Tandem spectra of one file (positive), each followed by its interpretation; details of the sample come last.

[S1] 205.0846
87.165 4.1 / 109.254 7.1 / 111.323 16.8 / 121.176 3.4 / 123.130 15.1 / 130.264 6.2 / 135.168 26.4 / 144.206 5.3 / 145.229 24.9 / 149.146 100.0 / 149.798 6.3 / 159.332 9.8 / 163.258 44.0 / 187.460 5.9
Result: Tentative composition C12H13O3+. Much of the strong signal is not assigned to this ion. Observed at 2393 s.

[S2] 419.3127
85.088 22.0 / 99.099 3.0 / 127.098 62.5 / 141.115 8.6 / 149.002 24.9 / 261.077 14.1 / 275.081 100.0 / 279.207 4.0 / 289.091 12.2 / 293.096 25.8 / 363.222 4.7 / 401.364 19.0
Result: The ion is C26H43O4+. A better scan would help confirm this. Much of the strong signal is not assigned to this ion. Observed at 2394 s.

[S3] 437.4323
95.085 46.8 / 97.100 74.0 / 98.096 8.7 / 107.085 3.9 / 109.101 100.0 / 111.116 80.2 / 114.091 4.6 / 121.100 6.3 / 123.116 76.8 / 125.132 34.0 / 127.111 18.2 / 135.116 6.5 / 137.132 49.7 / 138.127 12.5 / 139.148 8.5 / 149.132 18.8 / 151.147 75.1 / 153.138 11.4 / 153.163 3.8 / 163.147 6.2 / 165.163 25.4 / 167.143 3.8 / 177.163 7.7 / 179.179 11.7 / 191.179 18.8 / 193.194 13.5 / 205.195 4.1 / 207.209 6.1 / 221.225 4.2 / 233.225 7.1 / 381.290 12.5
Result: C29H57O2+; most likely C29H56O2 as [M+H]+. No structure assigned. Estimated probability 0.86. Observed at 2394 s.
Peaks: m/z 233.225 C17H29+; m/z 221.225 C16H29+; m/z 207.209 C15H27+; m/z 205.195 C15H25+; m/z 193.194 C14H25+; m/z 191.179 C14H23+; m/z 179.179 C13H23+; m/z 177.163 C13H21+; m/z 165.163 C12H21+; m/z 163.147 C12H19+; m/z 151.147 C11H19+; m/z 149.132 C11H17+; m/z 139.148 C10H19+; m/z 137.132 C10H17+; m/z 135.116 C10H15+; m/z 127.111 C8H15O+; m/z 125.132 C9H17+; m/z 123.116 C9H15+; m/z 121.100 C9H13+; m/z 111.116 C8H15+; m/z 109.101 C8H13+; m/z 97.100 C7H13+; m/z 95.085 C7H11+

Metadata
Source: Homo sapiens
MS platform: LTQ Orbitrap Velos
Extract: MPLEx chloroform phase (lipids)
Time: 12 h
Treatment: mock infection
Material: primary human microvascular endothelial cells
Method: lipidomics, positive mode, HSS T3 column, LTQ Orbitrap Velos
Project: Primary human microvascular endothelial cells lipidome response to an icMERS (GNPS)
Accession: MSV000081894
